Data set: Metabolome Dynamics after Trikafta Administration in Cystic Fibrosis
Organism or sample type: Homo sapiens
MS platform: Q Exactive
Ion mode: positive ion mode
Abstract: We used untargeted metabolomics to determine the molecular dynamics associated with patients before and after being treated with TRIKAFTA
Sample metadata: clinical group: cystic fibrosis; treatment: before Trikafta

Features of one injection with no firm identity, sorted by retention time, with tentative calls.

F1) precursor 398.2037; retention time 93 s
{"ions": [[60.0447, 6, "C2H6NO+"], [83.0604, 7, "C4H7N2+"], [84.0448, 11, "C4H6NO+"], [102.0550, 6, "C4H8NO2+"], [110.0716, 100, "C5H8N3+"], [126.0551, 15, "C6H8NO2+"], [136.0760, 29, "C8H10NO+"], [144.0659, 6, "C6H10NO3+"], [148.0874, 4, "C8H10N3+"], [156.0773, 4, "C6H10N3O2+"], [165.0546, 11, "C9H9O3+"], [176.0820, 11, "C9H10N3O+"], [182.0817, 24, "C9H12NO3+"], [189.0876, 9, "C7H13N2O4+"], [217.0820, 7, "C8H13N2O5+"], [221.1040, 7, "C10H13N4O2+"], [249.1000, 11, "C13H15NO4+•"], [267.1093, 22, "C11H15N4O4+"], [269.1615, 4, "C12H21N4O3+"], [380.1935, 8, "C17H26N5O5+ loss of H2O"], [398.2040, 19, "C17H28N5O6+ (precursor)"]]}
-> Ion C17H28N5O6+, likely [M+H]+ of C17H27N5O6; structure open. Class: Polypeptides.
Structure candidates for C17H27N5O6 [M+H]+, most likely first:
- 0.08 CCC(C)C(NC(=O)C(CCC(=O)O)NC(=O)C(N)Cc1cnc[nH]1)C(=O)O
- 0.06 CC(C)CC(NC(=O)C(CCC(=O)O)NC(=O)C(N)Cc1cnc[nH]1)C(=O)O
- 0.86 not listed

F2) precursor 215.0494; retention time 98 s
{"ions": [[55.0546, 10, "C4H7+"], [70.0653, 31, "C4H8N+"], [72.0809, 76], [97.0762, 11, "C5H9N2+"], [116.0709, 85, "C5H10NO2+ loss of C3HNOS"], [125.0713, 82, "C6H9N2O+ loss of C2H2O2S"], [141.0662, 7, "C6H9N2O2+ loss of C2H2OS"], [151.0503, 6, "C7H7N2O2+ loss of CH4OS"], [169.0611, 100, "C7H9N2O3+ loss of CH2S"], [215.0490, 19, "C8H11N2O3S+ (precursor)"]]}
-> Ion formula probably C8H11N2O3S+. This scan alone may not settle the call.

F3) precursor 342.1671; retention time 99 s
{"ions": [[70.0653, 100, "C4H8N+"], [84.0445, 8, "C4H6NO+"], [116.0710, 18, "C5H10NO2+"], [199.1079, 19, "C9H15N2O3+"], [227.1030, 42, "C10H15N2O4+"], [342.1657, 10, "C15H24N3O6+ (precursor)"]]}
-> Likely Pro-Glu-Pro, O=C(O)CCC(NC(=O)C1CCCN1)C(=O)N1CCCC1C(=O)O or a close isomer (C15H23N3O6, [M+H]+). Class: Polypeptides.
Structure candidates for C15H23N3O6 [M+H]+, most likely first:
- 0.72 Pro-Glu-Pro, O=C(O)CCC(NC(=O)C1CCCN1)C(=O)N1CCCC1C(=O)O
- 0.28 not listed

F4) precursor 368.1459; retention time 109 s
{"ions": [[70.0653, 58, "C4H8N+"], [84.0445, 30, "C4H6NO+"], [91.0542, 5, "C7H7+"], [102.0551, 9, "C4H8NO2+"], [119.0493, 12, "C8H7O+"], [123.0443, 12, "C7H7O2+"], [127.0868, 26, "C6H11N2O+"], [136.0761, 100, "C8H10NO+"], [141.0658, 9, "C6H9N2O2+"], [147.0441, 7, "C9H7O2+"], [155.0818, 15, "C7H11N2O2+"], [159.0765, 11, "C6H11N2O3+"], [165.0544, 23, "C9H9O3+"], [169.0608, 10, "C7H9N2O3+"], [182.0816, 56, "C9H12NO3+"], [187.0727, 4, "C7H11N2O4+"], [193.0987, 4], [213.1236, 12, "C10H17N2O3+"], [239.1037, 8, "C11H15N2O4+"], [252.1335, 7], [343.1024, 5]]}
-> Likely Glu-Gly-Tyr, NC(CCC(=O)O)C(=O)NCC(=O)NC(Cc1ccc(O)cc1)C(=O)O or a close isomer (C16H21N3O7, [M+H]+). Class: Polypeptides.
Structure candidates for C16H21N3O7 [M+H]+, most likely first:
- 0.73 Glu-Gly-Tyr, NC(CCC(=O)O)C(=O)NCC(=O)NC(Cc1ccc(O)cc1)C(=O)O
- 0.27 not listed

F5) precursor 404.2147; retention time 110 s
{"ions": [[56.0499, 9, "C3H6N+"], [70.0654, 100, "C4H8N+"], [72.0810, 85, "C4H10N+"], [74.0602, 21, "C3H8NO+"], [84.0447, 37, "C4H6NO+"], [86.0966, 57, "C5H12N+"], [87.0555, 9, "C3H7N2O+"], [88.0394, 14, "C3H6NO2+"], [100.0760, 12, "C5H10NO+"], [102.0549, 22, "C4H8NO2+"], [113.0715, 47, "C5H9N2O+"], [114.0552, 23, "C5H8NO2+"], [115.0868, 41, "C5H11N2O+"], [118.0865, 74, "C5H12NO2+"], [129.0665, 11, "C5H9N2O2+"], [129.1026, 12, "C6H13N2O+"], [141.0659, 8, "C6H9N2O2+"], [141.1025, 17, "C7H13N2O+"], [145.0972, 17, "C6H13N2O2+"], [155.0808, 9], [156.1019, 12, "C8H14NO2+"], [159.0769, 40, "C6H11N2O3+"], [173.0926, 12, "C7H13N2O3+"], [176.1034, 35, "C6H14N3O3+"], [201.1241, 40, "C9H17N2O3+"], [226.1172, 12], [229.1181, 16, "C10H17N2O4+"], [232.1292, 20, "C9H18N3O4+"], [252.0972, 9], [258.1442, 9, "C11H20N3O4+"], [269.1239, 26, "C11H17N4O4+"], [270.1070, 10], [287.1352, 19, "C11H19N4O5+"], [369.1772, 23, "C16H25N4O6+ loss of H2O + NH3"], [386.2050, 11, "C16H28N5O6+ loss of H2O"], [404.2155, 17, "C16H30N5O7+ (precursor)"]]}
-> Tentatively CC(C)C(NC(=O)C(N)CCC(=O)O)C(=O)NC(CCCNC(N)=O)C(=O)O or a related isomer (C16H29N5O7, [M+H]+).
Structure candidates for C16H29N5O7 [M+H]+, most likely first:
- 0.19 CC(C)C(NC(=O)C(N)CCC(=O)O)C(=O)NC(CCCNC(N)=O)C(=O)O
- 0.81 not listed

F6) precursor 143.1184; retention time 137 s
{"ions": [[69.0701, 22, "C5H9+ loss of C2H6N2O"], [75.0555, 17, "C2H7N2O+ loss of C5H8"], [84.9597, 5], [86.0966, 100, "C5H12N+ loss of C2H3NO"], [143.1185, 10, "C7H15N2O+ (precursor)"]]}
-> Ion C7H15N2O+, likely [M+H]+ of C7H14N2O; structure open. Class: Carboxylic acids and derivatives.

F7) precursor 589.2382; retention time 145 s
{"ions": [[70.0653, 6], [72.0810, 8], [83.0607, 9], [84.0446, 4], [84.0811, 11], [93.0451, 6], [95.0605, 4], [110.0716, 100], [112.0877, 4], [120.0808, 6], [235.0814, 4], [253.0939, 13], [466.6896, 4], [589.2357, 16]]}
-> Low-mass fragments fit 120.0808 C8H10N+, 110.0716 C5H8N3+, 93.0451 C5H5N2+, 84.0811 C5H10N+, 83.0607 C4H7N2+, 72.0810 C4H10N+, 70.0653 C4H8N+. Possible markers: 110.0716 (histidine immonium).

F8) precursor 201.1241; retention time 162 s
{"ions": [[50.9917, 5], [55.9347, 6], [62.9716, 5], [69.0700, 10, "C5H9+"], [73.0060, 5], [73.0098, 6], [73.0286, 11, "C3H5O2+"], [86.0966, 100, "C5H12N+"], [88.0393, 6, "C3H6NO2+"], [95.0857, 9, "C7H11+"], [96.0807, 12, "C6H10N+"], [96.9376, 8], [98.0239, 15, "C4H4NO2+"], [100.0394, 13, "C4H6NO2+"], [102.9487, 6], [110.0974, 6, "C7H12N+ loss of C2H5NO3"], [114.0551, 7, "C5H8NO2+ loss of C4H9NO"], [114.9486, 10], [114.9725, 5], [128.9512, 8], [129.9538, 8], [132.9591, 12], [137.9645, 6], [141.1027, 25, "C7H13N2O+ loss of C2H4O2"], [155.9750, 19], [156.1027, 26, "C8H14NO2+ loss of CH3NO"], [156.9821, 7], [177.9576, 11], [183.1129, 8, "C9H15N2O2+ loss of H2O"], [184.0961, 7], [190.2454, 7], [201.1234, 28, "C9H17N2O3+ (precursor)"]]}
-> Ion formula probably C9H17N2O3+.

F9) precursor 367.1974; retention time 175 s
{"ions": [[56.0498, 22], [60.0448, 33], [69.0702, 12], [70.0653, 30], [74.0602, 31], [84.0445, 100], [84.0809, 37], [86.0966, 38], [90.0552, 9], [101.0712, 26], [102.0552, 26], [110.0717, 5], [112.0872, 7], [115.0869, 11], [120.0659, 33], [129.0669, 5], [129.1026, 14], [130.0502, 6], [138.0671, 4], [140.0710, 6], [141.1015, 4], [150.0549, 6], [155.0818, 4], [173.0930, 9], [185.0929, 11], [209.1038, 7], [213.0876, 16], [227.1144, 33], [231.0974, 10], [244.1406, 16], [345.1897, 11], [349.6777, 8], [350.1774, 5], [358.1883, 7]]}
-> Low-mass fragments fit 140.0710 C7H10NO2+, 130.0502 C5H8NO3+, 129.1026 C6H13N2O+, 120.0659 C4H10NO3+, 115.0869 C5H11N2O+, 112.0872 C5H10N3+, 102.0552 C4H8NO2+, 101.0712 C4H9N2O+, 90.0552 C3H8NO2+, 86.0966 C5H12N+, 84.0809 C5H10N+, 84.0445 C4H6NO+, 74.0602 C3H8NO+, 70.0653 C4H8N+, 69.0702 C5H9+, 60.0448 C2H6NO+, 56.0498 C3H6N+. Possible markers: 86.0966 (leucine or isoleucine immonium), 84.0809 (lysine or pipecolate immonium), 84.0445 (glutamate or glutamine fragment).

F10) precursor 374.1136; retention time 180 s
{"ions": [[56.0499, 4, "C3H6N+"], [70.0653, 7, "C4H8N+"], [84.0809, 5, "C5H10N+"], [86.0965, 5, "C5H12N+"], [99.0555, 9, "C4H7N2O+"], [126.0124, 18, "C4H4N3S+"], [154.0437, 10, "C6H8N3S+"], [166.0438, 11, "C7H8N3S+"], [194.0388, 6, "C8H8N3OS+"], [211.0650, 12, "C8H11N4OS+"], [253.0392, 4, "C9H9N4O3S+"], [255.0549, 100, "C9H11N4O3S+"], [270.0650, 6, "C9H12N5O3S+"], [356.1017, 8, "C13H18N5O5S+ loss of H2O"]]}
-> Tentatively CC(N)C(NC(=O)C(=NOC(C)(C)C(=O)O)c1csc(N)n1)C(=O)O (C13H19N5O6S, [M+H]+). Class: Carboxylic acids and derivatives.
Structure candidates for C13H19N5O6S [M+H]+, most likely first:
- 0.66 CC(N)C(NC(=O)C(=NOC(C)(C)C(=O)O)c1csc(N)n1)C(=O)O
- 0.34 not listed

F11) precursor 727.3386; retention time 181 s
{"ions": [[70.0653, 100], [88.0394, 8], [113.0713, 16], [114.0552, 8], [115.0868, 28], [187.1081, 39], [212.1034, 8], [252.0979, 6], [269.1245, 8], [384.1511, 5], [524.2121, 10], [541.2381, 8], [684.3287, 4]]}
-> Low-mass fragments fit 115.0868 C5H11N2O+, 114.0552 C5H8NO2+, 113.0713 C5H9N2O+, 88.0394 C3H6NO2+, 70.0653 C4H8N+. Possible markers: 70.0653 (proline immonium).

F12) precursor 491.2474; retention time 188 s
{"ions": [[60.0446, 9, "C2H6NO+"], [70.0290, 4, "C3H4NO+"], [70.0653, 100, "C4H8N+"], [84.0446, 7, "C4H6NO+"], [84.0810, 7, "C5H10N+"], [86.0966, 43, "C5H12N+"], [88.0395, 23, "C3H6NO2+"], [110.0716, 6, "C5H8N3+"], [113.0712, 29, "C5H9N2O+"], [114.0552, 6, "C5H8NO2+"], [115.0503, 5, "C4H7N2O2+"], [115.0869, 23, "C5H11N2O+"], [129.1025, 5, "C6H13N2O+"], [130.0501, 13, "C5H8NO3+"], [132.1021, 13, "C6H14NO2+"], [139.0509, 5, "C6H7N2O2+"], [157.0609, 5, "C6H9N2O3+"], [158.0925, 4, "C6H12N3O2+"], [175.0719, 13, "C6H11N2O4+"], [184.0720, 5, "C7H10N3O3+"], [185.0565, 7], [203.0662, 10, "C7H11N2O5+"], [272.1613, 17, "C12H22N3O4+"], [289.1866, 4, "C12H25N4O4+"], [325.1147, 15], [342.1396, 7], [343.1256, 18, "C13H19N4O7+"], [360.1510, 14, "C13H22N5O7+"], [456.2097, 4, "C19H30N5O8+ loss of H2O + NH3"], [474.2215, 8, "C19H32N5O9+ loss of NH3"]]}
-> Ion formula probably C19H35N6O9+. This scan alone may not settle the call.

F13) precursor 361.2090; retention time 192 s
{"ions": [[56.0499, 14, "C3H6N+"], [58.0654, 6, "C3H8N+"], [60.0447, 15, "C2H6NO+"], [70.0654, 14, "C4H8N+"], [74.0602, 94, "C3H8NO+"], [83.0605, 7, "C4H7N2+"], [84.0445, 24, "C4H6NO+"], [84.0810, 9, "C5H10N+"], [86.0966, 100, "C5H12N+"], [87.0557, 15, "C3H7N2O+"], [90.0551, 4, "C3H8NO2+"], [101.0711, 9, "C4H9N2O+"], [110.0719, 5, "C5H8N3+"], [119.0817, 31, "C4H11N2O2+"], [128.1071, 5, "C7H14NO+"], [129.1027, 5, "C6H13N2O+"], [131.0820, 5, "C5H11N2O2+"], [132.1020, 13, "C6H14NO2+"], [143.1178, 4, "C7H15N2O+"], [159.0766, 7, "C6H11N2O3+"], [161.0926, 29, "C6H13N2O3+"], [173.1288, 68, "C8H17N2O2+"], [187.1443, 11, "C9H19N2O2+"], [195.0771, 7, "C9H11N2O3+"], [201.1241, 37, "C9H17N2O3+"], [212.1040, 4, "C9H14N3O3+"], [215.1394, 14, "C10H19N2O3+"], [230.1138, 49, "C9H16N3O4+"], [233.1491, 5, "C10H21N2O4+"], [272.1612, 19, "C12H22N3O4+ loss of C3H7NO2"], [343.1979, 19, "C15H27N4O5+ loss of H2O"], [361.2084, 8, "C15H29N4O6+ (precursor)"]]}
-> Tentatively Thr-Gln-Ile, CCC(C)C(NC(=O)C(CCC(N)=O)NC(=O)C(N)C(C)O)C(=O)O or a related isomer (C15H28N4O6, [M+H]+).
Structure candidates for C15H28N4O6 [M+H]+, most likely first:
- 0.17 Thr-Gln-Leu, CC(C)CC(NC(=O)C(CCC(N)=O)NC(=O)C(N)C(C)O)C(=O)O
- 0.09 Thr-Gln-Ile, CCC(C)C(NC(=O)C(CCC(N)=O)NC(=O)C(N)C(C)O)C(=O)O
- 0.74 not listed

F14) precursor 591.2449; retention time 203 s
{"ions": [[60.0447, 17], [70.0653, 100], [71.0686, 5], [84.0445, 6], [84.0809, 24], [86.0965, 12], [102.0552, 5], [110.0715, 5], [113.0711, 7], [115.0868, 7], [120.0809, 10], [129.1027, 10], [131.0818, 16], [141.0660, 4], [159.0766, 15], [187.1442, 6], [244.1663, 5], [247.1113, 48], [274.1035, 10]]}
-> Low-mass fragments fit 159.0766 C6H11N2O3+, 131.0818 C5H11N2O2+, 129.1027 C6H13N2O+, 120.0809 C8H10N+, 115.0868 C5H11N2O+, 113.0711 C5H9N2O+, 110.0715 C5H8N3+, 102.0552 C4H8NO2+, 86.0965 C5H12N+, 84.0809 C5H10N+, 84.0445 C4H6NO+, 70.0653 C4H8N+, 60.0447 C2H6NO+. Possible markers: 84.0809 (lysine or pipecolate immonium), 70.0653 (proline immonium).

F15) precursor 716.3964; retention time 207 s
{"ions": [[70.0653, 49, "C4H8N+"], [72.0810, 4, "C4H10N+"], [84.0446, 15, "C4H6NO+"], [84.0808, 3, "C5H10N+"], [86.0966, 12, "C5H12N+"], [95.0605, 3, "C5H7N2+"], [102.0552, 20, "C4H8NO2+"], [112.0872, 16, "C5H10N3+"], [113.0713, 4, "C5H9N2O+"], [115.0869, 12, "C5H11N2O+"], [140.0821, 3, "C6H10N3O+"], [155.0819, 5, "C7H11N2O2+"], [173.0926, 14, "C7H13N2O3+"], [201.0874, 10, "C8H13N2O4+"], [208.1082, 2, "C10H14N3O2+"], [215.1397, 2, "C10H19N2O3+"], [224.1037, 3, "C10H14N3O3+"], [226.1182, 3, "C10H16N3O3+"], [241.1299, 7, "C10H17N4O3+"], [251.1150, 6, "C11H15N4O3+"], [269.1243, 8], [340.1631, 4], [357.1875, 4], [458.2366, 3], [617.3268, 2, "C25H45N8O10+ loss of C5H9NO"], [716.3947, 100, "C30H54N9O11+ (precursor)"]]}
-> Ion C30H54N9O11+, likely [M+H]+ of C30H53N9O11; structure open.

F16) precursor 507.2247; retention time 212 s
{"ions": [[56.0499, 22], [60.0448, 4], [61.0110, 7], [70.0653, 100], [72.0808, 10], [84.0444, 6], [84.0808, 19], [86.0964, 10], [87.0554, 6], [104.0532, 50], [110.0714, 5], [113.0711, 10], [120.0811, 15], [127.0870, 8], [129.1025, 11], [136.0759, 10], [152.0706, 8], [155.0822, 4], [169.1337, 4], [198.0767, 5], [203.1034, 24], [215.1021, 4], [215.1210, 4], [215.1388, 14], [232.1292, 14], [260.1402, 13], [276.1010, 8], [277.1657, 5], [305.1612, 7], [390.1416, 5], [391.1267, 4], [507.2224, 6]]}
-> Ranked ion formulas (unconfirmed): C19H35N6O8S+ (100% of fragment height). Low-mass fragments fit 136.0759 C8H10NO+, 129.1025 C6H13N2O+, 127.0870 C6H11N2O+, 120.0811 C8H10N+, 113.0711 C5H9N2O+, 87.0554 C3H7N2O+, 86.0964 C5H12N+, 84.0808 C5H10N+, 84.0444 C4H6NO+, 72.0808 C4H10N+, 70.0653 C4H8N+, 56.0499 C3H6N+. Possible markers: 84.0808 (lysine or pipecolate immonium), 70.0653 (proline immonium).
